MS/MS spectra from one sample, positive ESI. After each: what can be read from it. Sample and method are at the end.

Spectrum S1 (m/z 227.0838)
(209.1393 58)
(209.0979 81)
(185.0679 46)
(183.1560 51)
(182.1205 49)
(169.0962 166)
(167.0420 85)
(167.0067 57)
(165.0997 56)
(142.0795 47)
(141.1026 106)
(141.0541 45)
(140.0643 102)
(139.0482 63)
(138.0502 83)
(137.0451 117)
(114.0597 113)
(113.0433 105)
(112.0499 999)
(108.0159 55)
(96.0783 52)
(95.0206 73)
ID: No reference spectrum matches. Ranked ion formulas (unconfirmed): C10H15N2O2S+ 0.12. Retention 0.4 min.

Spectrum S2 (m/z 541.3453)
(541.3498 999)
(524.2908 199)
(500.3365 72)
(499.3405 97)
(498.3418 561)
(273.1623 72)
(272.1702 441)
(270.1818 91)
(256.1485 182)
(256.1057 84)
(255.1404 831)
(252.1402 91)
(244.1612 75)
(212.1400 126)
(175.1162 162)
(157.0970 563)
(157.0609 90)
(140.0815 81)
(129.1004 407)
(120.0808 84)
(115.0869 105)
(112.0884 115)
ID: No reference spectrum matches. Formula: undetermined. Neutral losses: HNCO to 498.3418. Low-mass fragments fit 115.0869 C5H11N2O+. Retention 3.1 min.

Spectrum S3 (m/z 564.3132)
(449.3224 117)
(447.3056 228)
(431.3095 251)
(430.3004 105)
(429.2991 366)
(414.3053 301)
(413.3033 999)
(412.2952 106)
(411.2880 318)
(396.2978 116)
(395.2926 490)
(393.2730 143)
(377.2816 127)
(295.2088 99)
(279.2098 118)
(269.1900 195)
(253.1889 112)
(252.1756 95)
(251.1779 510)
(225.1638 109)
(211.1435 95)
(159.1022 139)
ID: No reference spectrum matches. Ranked ion formulas (unconfirmed): C28H47NNaO9+ 0.11. Retention 3.9 min.

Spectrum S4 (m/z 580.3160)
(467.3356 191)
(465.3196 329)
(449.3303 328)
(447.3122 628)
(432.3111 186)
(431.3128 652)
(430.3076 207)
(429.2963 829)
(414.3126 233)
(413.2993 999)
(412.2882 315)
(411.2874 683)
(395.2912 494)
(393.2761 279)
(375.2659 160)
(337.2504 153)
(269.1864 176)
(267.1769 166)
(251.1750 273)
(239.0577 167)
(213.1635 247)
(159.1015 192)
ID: Tentative composition C27H50NO10S+. This ion alone may not settle the call. Estimated probability 0.81. Retention 3.9 min.
Peak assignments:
  159.1015 C8H15O3+
  213.1635 C16H21+
  239.0577 C8H15O6S+
  269.1864 C19H25O+
  375.2659 C24H39OS+
  393.2761 C24H41O2S+ (loss of C3H9NO8)
  411.2874 C24H43O3S+ (loss of C3H7NO7)
  429.2963 C24H45O4S+ (loss of C3H5NO6)
  431.3128 C24H47O4S+ (loss of C3H3NO6)
  447.3122 C24H47O5S+ (loss of C3H3NO5)
  449.3303 C24H49O5S+ (loss of C3HNO5)
  465.3196 C24H49O6S+ (loss of C3HNO4)

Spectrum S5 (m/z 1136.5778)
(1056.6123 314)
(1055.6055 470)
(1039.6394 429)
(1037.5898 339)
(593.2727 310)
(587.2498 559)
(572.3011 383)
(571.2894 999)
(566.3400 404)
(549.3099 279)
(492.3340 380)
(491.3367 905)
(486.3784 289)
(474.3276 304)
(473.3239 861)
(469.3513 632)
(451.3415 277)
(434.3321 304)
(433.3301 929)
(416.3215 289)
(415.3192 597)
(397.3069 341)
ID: Tentative composition C54H90NO24+. Estimated probability 0.54. Retention 4.4 min.
Peak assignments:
  397.3069 C27H41O2+
  415.3192 C27H43O3+
  433.3301 C27H45O4+
  451.3415 C27H47O5+
  469.3513 C27H49O6+
  473.3239 C29H45O5+
  486.3784 C27H52NO6+
  491.3367 C29H47O6+
  492.3340 C28H46NO6+
  1037.5898 C51H89O21+ (loss of C3HNO3)

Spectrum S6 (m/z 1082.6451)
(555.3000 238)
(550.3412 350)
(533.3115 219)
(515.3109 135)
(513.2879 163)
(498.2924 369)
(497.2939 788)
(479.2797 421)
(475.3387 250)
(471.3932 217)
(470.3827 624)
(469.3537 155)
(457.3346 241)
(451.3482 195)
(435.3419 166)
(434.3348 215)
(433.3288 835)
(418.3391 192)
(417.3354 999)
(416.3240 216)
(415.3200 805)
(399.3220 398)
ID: Tentative composition C54H100NO16S2+. This ion alone may not settle the call. Estimated probability 0.84. Retention 4.9 min.
Peak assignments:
  399.3220 C27H43O2+
  435.3419 C27H47O4+
  471.3932 C35H51+

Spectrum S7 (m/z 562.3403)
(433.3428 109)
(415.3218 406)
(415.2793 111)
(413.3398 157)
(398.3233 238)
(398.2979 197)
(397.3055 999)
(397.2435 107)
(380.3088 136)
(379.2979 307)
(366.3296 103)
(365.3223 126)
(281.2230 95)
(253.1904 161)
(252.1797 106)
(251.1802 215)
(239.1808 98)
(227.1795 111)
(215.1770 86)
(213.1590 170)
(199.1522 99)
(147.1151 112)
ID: Tentative composition C28H52NO8S+. This ion alone may not settle the call. Estimated probability 0.50. Retention 5.2 min.
Peak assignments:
  147.1151 C11H15+
  199.1522 C12H23S+
  215.1770 C16H23+
  281.2230 C21H29+
  397.3055 C27H41O2+ (loss of CH11NO6S)
  398.3233 C23H44NO4+ (loss of C5H8O4S)
  413.3398 C25H49O2S+ (loss of C3H3NO6)
  415.2793 C26H39O4+ (loss of C2H13NO4S)

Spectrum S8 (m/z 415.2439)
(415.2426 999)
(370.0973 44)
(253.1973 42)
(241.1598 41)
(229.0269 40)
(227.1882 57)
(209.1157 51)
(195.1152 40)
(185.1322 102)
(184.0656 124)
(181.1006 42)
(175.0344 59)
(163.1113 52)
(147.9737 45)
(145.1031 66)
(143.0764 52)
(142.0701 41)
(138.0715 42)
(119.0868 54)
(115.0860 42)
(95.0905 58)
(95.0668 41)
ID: Tentative composition C18H40O8P+. This ion alone may not settle the call. Retention 5.3 min.

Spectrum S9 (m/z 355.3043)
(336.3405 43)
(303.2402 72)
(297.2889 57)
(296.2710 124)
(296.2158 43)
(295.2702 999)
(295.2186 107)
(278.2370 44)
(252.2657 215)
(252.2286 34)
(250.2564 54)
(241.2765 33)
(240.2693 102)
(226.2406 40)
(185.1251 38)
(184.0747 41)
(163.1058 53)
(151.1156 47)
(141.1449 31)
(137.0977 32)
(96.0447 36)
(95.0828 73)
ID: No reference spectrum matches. Ranked ion formulas (unconfirmed): C19H39N4O2+ 0.09. Retention 6.1 min.

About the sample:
Source given for the study: animalia
MS platform: maXis
Preparation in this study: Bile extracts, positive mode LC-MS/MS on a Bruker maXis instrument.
Method: positive mode LC-MS/MS, maXis
Material: bile
Dataset: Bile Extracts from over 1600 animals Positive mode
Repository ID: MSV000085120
